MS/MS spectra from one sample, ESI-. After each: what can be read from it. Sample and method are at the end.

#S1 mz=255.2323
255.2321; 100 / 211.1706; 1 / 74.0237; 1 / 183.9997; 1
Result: Ion C16H31O2-, likely [M-H]- of C16H32O2; structure open.

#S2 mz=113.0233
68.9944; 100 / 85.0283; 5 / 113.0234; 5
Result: Ion C5H5O3-, likely [M-H]- of C5H6O3; structure open. Much of the strong signal is not assigned to this ion.

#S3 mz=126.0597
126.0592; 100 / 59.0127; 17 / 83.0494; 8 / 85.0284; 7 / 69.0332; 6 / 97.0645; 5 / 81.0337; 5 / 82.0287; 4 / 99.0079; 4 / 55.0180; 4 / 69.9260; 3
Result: Unknown.

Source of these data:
Source given for the study: Rattus norvegicus
MS platform: Thermo Q Exactive HF-X Orbitrap
Method: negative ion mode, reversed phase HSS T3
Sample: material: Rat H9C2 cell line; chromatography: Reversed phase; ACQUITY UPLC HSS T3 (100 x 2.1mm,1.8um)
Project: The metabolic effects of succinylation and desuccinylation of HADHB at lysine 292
